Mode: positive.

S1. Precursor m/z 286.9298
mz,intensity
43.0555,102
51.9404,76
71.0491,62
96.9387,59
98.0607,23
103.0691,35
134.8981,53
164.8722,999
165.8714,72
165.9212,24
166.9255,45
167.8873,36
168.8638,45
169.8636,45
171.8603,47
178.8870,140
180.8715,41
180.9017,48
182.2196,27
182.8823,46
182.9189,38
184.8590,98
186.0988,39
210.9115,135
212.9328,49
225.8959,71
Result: Reads as inorganic or metal-containing ion. This scan alone may not settle the call.

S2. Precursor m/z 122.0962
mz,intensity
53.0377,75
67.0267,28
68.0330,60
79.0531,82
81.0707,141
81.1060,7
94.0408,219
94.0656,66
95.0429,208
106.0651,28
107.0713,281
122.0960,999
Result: The ion is C8H12N+.

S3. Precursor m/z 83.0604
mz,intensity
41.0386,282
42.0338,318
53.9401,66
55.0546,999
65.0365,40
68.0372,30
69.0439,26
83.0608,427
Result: The ion is C4H7N2+.

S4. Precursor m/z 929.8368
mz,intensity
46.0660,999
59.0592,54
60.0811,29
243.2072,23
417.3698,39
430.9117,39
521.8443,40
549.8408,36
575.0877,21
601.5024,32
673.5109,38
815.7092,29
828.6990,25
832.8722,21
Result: Fragments with one fitting formula: 59.0592 C2H7N2+, 46.0660 C2H8N+. No formula scored well. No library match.

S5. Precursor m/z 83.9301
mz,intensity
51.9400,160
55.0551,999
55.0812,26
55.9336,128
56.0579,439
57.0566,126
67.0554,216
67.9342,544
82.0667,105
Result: No formula scored well. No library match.

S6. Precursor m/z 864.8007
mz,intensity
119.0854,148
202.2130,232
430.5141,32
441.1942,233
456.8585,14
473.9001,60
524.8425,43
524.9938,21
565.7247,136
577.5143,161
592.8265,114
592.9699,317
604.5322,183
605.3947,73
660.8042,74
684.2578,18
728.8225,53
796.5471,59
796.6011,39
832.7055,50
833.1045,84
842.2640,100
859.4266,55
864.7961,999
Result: Tentative composition C54H106NO6+.

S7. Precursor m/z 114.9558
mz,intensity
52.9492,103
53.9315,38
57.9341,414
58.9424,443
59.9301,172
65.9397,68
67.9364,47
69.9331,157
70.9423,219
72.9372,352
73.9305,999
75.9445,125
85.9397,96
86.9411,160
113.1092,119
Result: Reads as inorganic or metal-containing ion.

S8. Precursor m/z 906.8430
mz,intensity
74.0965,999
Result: Tentative composition C57H112NO6+. This scan alone may not settle the call.

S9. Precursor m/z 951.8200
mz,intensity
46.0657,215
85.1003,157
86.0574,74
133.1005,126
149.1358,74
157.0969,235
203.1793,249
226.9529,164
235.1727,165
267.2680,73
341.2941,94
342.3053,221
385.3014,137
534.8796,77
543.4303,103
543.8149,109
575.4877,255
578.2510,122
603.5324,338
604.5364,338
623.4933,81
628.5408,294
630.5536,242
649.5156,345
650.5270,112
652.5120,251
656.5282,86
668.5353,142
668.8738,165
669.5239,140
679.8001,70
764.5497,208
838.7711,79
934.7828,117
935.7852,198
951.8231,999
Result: Fragments with one fitting formula: 133.1005 C10H13+, 85.1003 C6H13+, 46.0657 C2H8N+. No formula scored well. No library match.

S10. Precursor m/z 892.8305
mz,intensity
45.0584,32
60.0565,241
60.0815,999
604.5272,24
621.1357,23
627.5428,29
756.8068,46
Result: Tentative composition C56H110NO6+.

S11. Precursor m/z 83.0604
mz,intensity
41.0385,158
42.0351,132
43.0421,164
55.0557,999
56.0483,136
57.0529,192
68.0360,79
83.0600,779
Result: The ion is C4H7N2+. This scan alone may not settle the call.

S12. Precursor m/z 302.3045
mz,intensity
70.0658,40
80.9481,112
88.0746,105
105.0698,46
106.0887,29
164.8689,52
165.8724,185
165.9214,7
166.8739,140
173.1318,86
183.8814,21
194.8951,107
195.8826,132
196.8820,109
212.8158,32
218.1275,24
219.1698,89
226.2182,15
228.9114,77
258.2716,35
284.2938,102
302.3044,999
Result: C18H40NO2+; most likely C18H39NO2 as [M+H]+. No structure assigned.

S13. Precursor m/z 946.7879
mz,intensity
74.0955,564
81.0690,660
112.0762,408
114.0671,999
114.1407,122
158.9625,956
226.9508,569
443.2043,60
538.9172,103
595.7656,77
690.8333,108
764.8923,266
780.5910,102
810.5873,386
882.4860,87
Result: Fragments with one fitting formula: 112.0762 C6H10NO+, 74.0955 C4H12N+. No formula scored well. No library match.

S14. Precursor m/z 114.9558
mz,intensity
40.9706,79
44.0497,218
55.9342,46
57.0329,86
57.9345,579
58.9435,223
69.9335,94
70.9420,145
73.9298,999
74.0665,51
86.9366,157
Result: Reads as inorganic or metal-containing ion.

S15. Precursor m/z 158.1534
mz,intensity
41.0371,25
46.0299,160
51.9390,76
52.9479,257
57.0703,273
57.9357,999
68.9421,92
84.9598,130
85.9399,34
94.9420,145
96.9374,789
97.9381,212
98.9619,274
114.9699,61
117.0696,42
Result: Tentative composition C9H20NO+. The call may need more than this one scan. Some main peaks are unassigned, so the spectrum may be mixed.

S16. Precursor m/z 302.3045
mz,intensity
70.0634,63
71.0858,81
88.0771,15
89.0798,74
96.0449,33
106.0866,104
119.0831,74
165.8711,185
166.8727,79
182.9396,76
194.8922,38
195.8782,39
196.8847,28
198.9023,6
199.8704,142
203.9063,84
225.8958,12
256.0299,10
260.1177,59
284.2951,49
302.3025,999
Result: Tentative composition C18H40NO2+.

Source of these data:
Organism: Homo sapiens
Acquired on: 6545 Q-TOF LC/MS
Study: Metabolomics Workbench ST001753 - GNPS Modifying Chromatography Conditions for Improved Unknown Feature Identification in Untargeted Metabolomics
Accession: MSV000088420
